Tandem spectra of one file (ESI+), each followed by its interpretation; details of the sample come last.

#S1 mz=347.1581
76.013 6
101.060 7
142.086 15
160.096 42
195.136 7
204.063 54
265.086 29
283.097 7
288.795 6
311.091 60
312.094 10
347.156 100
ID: Low-mass fragments fit 160.096 C7H14NO3+, 142.086 C7H12NO2+, 101.060 C5H9O2+. tR 168 s.

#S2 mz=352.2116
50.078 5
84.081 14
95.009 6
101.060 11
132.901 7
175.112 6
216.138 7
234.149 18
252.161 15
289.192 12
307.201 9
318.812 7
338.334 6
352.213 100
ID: Tentative composition C19H30NO5+. This scan alone may not settle the call. tR 170 s.

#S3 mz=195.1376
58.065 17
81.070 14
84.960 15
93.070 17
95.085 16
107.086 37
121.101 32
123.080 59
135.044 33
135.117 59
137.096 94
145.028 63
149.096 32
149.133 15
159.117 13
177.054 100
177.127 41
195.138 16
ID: Precursor loses H2O to 177.127, CH2O2 to 149.133, C2H6O to 149.096, C2H4O2 to 135.117. The ion is C12H19O2+. Confidence 0.99. tR 170 s.

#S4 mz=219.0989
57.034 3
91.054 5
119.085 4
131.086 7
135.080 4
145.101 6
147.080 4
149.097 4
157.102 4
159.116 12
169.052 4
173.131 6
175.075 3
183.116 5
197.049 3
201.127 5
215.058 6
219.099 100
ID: The ion is C11H16NaO3+. Another ion of the same compound would help confirm this. tR 173 s.

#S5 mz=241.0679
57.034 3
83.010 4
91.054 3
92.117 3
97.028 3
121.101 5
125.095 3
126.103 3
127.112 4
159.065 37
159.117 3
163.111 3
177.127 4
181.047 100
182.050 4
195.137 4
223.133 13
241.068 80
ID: Precursor loses C2H4O2 to 181.047. Likely triacetin, CC(=O)OCC(COC(C)=O)OC(C)=O (C9H14O6, [M+Na]+). Confidence 0.87. tR 174 s.
Possible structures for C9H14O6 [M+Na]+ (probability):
  0.87 triacetin, CC(=O)OCC(COC(C)=O)OC(C)=O
  0.13 not listed

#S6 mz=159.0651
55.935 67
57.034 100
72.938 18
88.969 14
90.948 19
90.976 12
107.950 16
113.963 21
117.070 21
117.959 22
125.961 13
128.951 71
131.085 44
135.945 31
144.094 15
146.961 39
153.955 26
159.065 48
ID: Tentative composition C7H11O4+. May be an in-source fragment. tR 176 s.

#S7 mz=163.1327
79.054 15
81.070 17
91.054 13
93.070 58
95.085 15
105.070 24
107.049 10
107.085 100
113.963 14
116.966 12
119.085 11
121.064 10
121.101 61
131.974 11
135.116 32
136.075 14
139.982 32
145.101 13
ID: C8H19O3+; most likely C8H18O3 as [M+H]+. No structure assigned. tR 177 s.

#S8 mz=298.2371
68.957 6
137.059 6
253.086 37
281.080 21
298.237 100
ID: Tentative composition C17H32NO3+. This scan alone may not settle the call. tR 177 s.

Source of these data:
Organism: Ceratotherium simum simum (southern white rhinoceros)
Acquired on: Q Exactive
Extract: methanol-water (1:1)
Material: feces
Sex: female
Method: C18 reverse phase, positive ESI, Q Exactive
Health: healthy
Latitude and longitude as deposited: 32.88 N, 117.23 W
Setting: zoo
Study: SD Zoo - Rhino fecal samples 2019
Keywords: Rhino, fecal
Repository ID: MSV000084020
